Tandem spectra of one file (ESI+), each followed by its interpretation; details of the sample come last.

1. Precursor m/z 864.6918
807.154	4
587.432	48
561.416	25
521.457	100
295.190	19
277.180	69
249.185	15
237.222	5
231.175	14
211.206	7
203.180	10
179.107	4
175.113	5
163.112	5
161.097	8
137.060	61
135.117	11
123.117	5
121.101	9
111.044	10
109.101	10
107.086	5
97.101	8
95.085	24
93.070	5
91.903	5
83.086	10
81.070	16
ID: By mass alone: 163.112 C11H15O+, 135.117 C10H15+, 123.117 C9H15+, 121.101 C9H13+, 111.044 C6H7O2+, 109.101 C8H13+, 97.101 C7H13+, 95.085 C7H11+, 83.086 C6H11+, 81.070 C6H9+. RT = 11.6 min

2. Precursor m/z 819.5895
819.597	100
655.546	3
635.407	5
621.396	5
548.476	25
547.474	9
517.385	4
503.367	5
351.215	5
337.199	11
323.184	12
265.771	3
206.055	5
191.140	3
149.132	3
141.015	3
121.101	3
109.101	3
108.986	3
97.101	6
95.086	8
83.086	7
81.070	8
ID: By mass alone: 149.132 C11H17+, 121.101 C9H13+, 109.101 C8H13+, 97.101 C7H13+, 95.086 C7H11+, 83.086 C6H11+, 81.070 C6H9+. RT = 11.1 min

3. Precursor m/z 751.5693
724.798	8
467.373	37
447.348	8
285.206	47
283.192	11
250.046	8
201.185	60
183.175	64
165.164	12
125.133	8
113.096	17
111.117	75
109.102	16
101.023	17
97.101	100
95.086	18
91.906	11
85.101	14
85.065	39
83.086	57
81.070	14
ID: Tentative formulas, best first: C44H79O9+ (91% of fragment height). By mass alone: 165.164 C12H21+, 125.133 C9H17+, 113.096 C7H13O+, 111.117 C8H15+, 109.102 C8H13+, 101.023 C4H5O3+, 97.101 C7H13+, 95.086 C7H11+, 85.101 C6H13+, 85.065 C5H9O+, 83.086 C6H11+, 81.070 C6H9+. RT = 10.9 min

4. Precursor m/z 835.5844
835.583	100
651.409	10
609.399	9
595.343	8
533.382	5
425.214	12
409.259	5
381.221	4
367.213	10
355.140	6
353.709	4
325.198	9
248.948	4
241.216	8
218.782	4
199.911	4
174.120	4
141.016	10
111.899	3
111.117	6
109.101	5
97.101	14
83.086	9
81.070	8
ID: By mass alone: 111.117 C8H15+, 109.101 C8H13+, 97.101 C7H13+, 83.086 C6H11+, 81.070 C6H9+. RT = 11.0 min

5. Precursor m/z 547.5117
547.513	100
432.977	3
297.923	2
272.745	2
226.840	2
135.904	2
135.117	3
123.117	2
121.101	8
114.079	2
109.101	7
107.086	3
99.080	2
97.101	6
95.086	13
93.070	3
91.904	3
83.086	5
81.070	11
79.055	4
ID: By mass alone: 135.117 C10H15+, 123.117 C9H15+, 121.101 C9H13+, 109.101 C8H13+, 107.086 C8H11+, 99.080 C6H11O+, 97.101 C7H13+, 95.086 C7H11+, 93.070 C7H9+, 83.086 C6H11+, 81.070 C6H9+, 79.055 C6H7+. RT = 11.4 min

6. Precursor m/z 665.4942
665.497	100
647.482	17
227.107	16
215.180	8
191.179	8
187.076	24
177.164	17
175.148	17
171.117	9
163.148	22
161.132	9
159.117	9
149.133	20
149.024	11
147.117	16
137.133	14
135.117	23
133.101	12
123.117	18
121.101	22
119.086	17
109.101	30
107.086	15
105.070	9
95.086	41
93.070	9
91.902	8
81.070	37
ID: Tentative formulas, best first: C46H65O3+ (100% of fragment height). Top candidate: [M+H]+ of C46H64O3. Under C46H65O3+: fragment formulas: 647.482 C46H63O2+, 227.107 C15H15O2+, 215.180 C16H23+, 191.179 C14H23+, 187.076 C12H11O2+, 177.164 C13H21+, 175.148 C13H19+, 171.117 C13H15+, 163.148 C12H19+, 161.132 C12H17+, 159.117 C12H15+, 149.133 C11H17+, 149.024 C8H5O3+, 147.117 C11H15+, 137.133 C10H17+, 135.117 C10H15+, 133.101 C10H13+, 123.117 C9H15+, 121.101 C9H13+, 119.086 C9H11+, 109.101 C8H13+, 107.086 C8H11+, 105.070 C8H9+, 95.086 C7H11+, 93.070 C7H9+, 81.070 C6H9+. Mass differences fit H2O to 647.482. RT = 11.4 min

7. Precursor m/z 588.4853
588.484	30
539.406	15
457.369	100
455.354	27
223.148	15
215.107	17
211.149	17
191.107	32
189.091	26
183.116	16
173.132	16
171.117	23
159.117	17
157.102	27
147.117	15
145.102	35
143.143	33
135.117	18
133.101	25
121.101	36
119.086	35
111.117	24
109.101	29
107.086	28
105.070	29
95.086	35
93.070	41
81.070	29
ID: Tentative formulas, best first: C33H66NO7+ (95% of fragment height). By mass alone: 173.132 C13H17+, 171.117 C13H15+, 159.117 C12H15+, 157.102 C12H13+, 147.117 C11H15+, 145.102 C11H13+, 143.143 C9H19O+, 135.117 C10H15+, 133.101 C10H13+, 121.101 C9H13+, 119.086 C9H11+, 111.117 C8H15+, 109.101 C8H13+, 107.086 C8H11+, 105.070 C8H9+, 95.086 C7H11+, 93.070 C7H9+, 81.070 C6H9+. RT = 11.1 min

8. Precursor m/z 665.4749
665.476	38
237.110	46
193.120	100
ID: Tentative formulas, best first: C40H66NaO6+ (70% of fragment height). RT = 10.8 min

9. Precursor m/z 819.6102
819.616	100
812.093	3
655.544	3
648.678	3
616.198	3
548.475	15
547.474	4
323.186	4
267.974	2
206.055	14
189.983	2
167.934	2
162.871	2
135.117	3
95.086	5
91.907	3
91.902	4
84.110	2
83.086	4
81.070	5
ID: By mass alone: 135.117 C10H15+, 95.086 C7H11+, 83.086 C6H11+, 81.070 C6H9+. RT = 11.1 min

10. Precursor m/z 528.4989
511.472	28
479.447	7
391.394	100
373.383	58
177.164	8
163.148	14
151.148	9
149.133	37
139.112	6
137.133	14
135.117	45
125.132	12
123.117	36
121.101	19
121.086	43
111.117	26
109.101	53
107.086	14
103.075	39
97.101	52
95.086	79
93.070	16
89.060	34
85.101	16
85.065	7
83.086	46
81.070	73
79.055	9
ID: Ion formula probably C32H66NO4+. Confidence 0.53. RT = 11.3 min.
Fragment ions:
79.055 C6H7+
81.070 C6H9+
83.086 C6H11+
85.065 C5H9O+
85.101 C6H13+
93.070 C7H9+
95.086 C7H11+
97.101 C7H13+
103.075 C5H11O2+
107.086 C8H11+
109.101 C8H13+
111.117 C8H15+
121.086 C5H13O3+
121.101 C9H13+
123.117 C9H15+
125.132 C9H17+
135.117 C10H15+
137.133 C10H17+
139.112 C9H15O+
149.133 C11H17+
151.148 C11H19+
163.148 C12H19+
177.164 C13H21+
479.447 C31H59O3+ (loss of CH7NO)
511.472 C32H63O4+ (loss of NH3)

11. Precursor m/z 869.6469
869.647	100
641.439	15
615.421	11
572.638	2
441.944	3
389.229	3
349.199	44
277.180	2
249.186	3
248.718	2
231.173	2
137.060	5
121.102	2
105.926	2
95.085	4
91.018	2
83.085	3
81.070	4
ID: By mass alone: 121.102 C9H13+, 95.085 C7H11+, 83.085 C6H11+, 81.070 C6H9+. RT = 11.5 min

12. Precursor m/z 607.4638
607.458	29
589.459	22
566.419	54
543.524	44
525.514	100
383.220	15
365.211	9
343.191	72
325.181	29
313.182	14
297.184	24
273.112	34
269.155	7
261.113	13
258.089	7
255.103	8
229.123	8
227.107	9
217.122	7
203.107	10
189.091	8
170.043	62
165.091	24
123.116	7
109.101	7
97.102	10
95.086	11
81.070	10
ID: By mass alone: 123.116 C9H15+, 109.101 C8H13+, 97.102 C7H13+, 95.086 C7H11+, 81.070 C6H9+. RT = 11.5 min

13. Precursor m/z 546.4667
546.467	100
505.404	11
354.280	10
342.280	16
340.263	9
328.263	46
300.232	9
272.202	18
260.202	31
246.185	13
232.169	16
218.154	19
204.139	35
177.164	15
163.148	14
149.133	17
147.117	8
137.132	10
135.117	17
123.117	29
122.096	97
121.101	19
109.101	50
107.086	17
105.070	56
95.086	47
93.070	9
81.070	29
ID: Tentative formulas, best first: C38H60NO+ (100% of fragment height). Under C38H60NO+: assigned ions: 354.280 C24H36NO+, 342.280 C23H36NO+, 340.263 C23H34NO+, 328.263 C22H34NO+, 300.232 C20H30NO+, 272.202 C18H26NO+, 260.202 C17H26NO+, 246.185 C16H24NO+, 232.169 C15H22NO+, 218.154 C14H20NO+, 204.139 C13H18NO+, 177.164 C13H21+, 163.148 C12H19+, 149.133 C11H17+, 147.117 C11H15+, 137.132 C10H17+, 135.117 C10H15+, 123.117 C9H15+, 122.096 C8H12N+, 121.101 C9H13+, 109.101 C8H13+, 107.086 C8H11+, 105.070 C8H9+, 95.086 C7H11+, 93.070 C7H9+, 81.070 C6H9+. RT = 11.1 min

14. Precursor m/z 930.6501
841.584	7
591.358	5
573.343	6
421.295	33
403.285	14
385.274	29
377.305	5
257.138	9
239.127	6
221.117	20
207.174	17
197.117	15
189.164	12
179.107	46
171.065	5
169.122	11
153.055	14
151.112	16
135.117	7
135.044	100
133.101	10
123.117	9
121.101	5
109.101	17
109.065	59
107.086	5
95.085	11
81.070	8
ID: By mass alone: 169.122 C10H17O2+, 153.055 C8H9O3+, 151.112 C10H15O+, 135.117 C10H15+, 133.101 C10H13+, 123.117 C9H15+, 109.101 C8H13+, 109.065 C7H9O+, 107.086 C8H11+, 95.085 C7H11+, 81.070 C6H9+. RT = 11.2 min

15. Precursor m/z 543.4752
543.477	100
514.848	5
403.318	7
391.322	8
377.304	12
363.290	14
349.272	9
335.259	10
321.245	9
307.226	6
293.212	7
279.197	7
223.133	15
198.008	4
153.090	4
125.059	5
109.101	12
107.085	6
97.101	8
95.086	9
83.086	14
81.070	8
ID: Ion formula probably C34H64NaO3+. Another ion of the same compound would help confirm this. Confidence 0.89. RT = 11.6 min.
Fragment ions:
81.070 C6H9+
83.086 C6H11+
95.086 C7H11+
97.101 C7H13+
107.085 C8H11+
109.101 C8H13+
125.059 C7H9O2+
153.090 C9H13O2+
349.272 C20H38NaO3+
403.318 C24H44NaO3+
543.477 precursor

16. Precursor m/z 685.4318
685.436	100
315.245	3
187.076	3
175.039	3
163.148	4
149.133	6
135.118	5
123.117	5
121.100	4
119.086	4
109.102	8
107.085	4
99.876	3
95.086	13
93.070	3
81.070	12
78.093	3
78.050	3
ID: Tentative formulas, best first: C40H61O9+ (76% of fragment height). By mass alone: 163.148 C12H19+, 149.133 C11H17+, 135.118 C10H15+, 123.117 C9H15+, 119.086 C9H11+, 109.102 C8H13+, 107.085 C8H11+, 95.086 C7H11+, 93.070 C7H9+, 81.070 C6H9+. RT = 11.9 min

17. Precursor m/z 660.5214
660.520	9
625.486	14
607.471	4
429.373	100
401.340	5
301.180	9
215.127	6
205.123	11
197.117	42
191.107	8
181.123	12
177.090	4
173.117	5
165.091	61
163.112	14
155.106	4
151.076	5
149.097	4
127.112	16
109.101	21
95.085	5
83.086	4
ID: Ion formula probably C40H70NO6+. Confidence 0.70. RT = 10.8 min.
Fragment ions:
83.086 C6H11+
95.085 C7H11+
109.101 C8H13+
127.112 C8H15O+
149.097 C10H13O+
151.076 C9H11O2+
155.106 C9H15O2+
163.112 C11H15O+
165.091 C10H13O2+
173.117 C9H17O3+
177.090 C11H13O2+
181.123 C11H17O2+
191.107 C12H15O2+
197.117 C11H17O3+
205.123 C13H17O2+
215.127 C11H19O4+
301.180 C19H25O3+
401.340 C27H45O2+
429.373 C29H49O2+
607.471 C40H63O4+ (loss of 2 H2O + NH3)
625.486 C40H65O5+ (loss of H2O + NH3)
660.520 precursor
Ranked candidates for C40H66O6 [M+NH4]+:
Cc1c(C)c2c(c(C)c1OCC(=O)CC(CCC(=O)C(C)C)C(=O)O)CCC(C)(CCCC(C)CCCC(C)CCCC(C)C)O2 (44%)
none of these (56%)

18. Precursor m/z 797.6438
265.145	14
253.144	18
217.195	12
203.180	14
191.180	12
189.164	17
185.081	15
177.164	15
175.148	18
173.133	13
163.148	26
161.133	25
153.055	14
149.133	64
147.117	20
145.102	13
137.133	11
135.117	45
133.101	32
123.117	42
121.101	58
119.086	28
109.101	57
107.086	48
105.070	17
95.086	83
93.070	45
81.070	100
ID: By mass alone: 173.133 C13H17+, 163.148 C12H19+, 161.133 C12H17+, 153.055 C8H9O3+, 149.133 C11H17+, 147.117 C11H15+, 145.102 C11H13+, 137.133 C10H17+, 135.117 C10H15+, 133.101 C10H13+, 123.117 C9H15+, 121.101 C9H13+, 119.086 C9H11+, 109.101 C8H13+, 107.086 C8H11+, 105.070 C8H9+, 95.086 C7H11+, 93.070 C7H9+, 81.070 C6H9+. RT = 11.0 min

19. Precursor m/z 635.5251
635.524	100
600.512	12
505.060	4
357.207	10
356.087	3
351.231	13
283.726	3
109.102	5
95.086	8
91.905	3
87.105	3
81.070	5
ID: Ion C39H71O6+, likely [M+H]+ of C39H70O6; structure open. RT = 11.6 min

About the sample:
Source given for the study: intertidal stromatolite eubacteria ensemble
Mass spectrometer: Q Exactive
Preparation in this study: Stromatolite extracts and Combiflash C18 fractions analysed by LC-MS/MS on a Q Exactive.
Run details: setting: intertidal pool
Dataset: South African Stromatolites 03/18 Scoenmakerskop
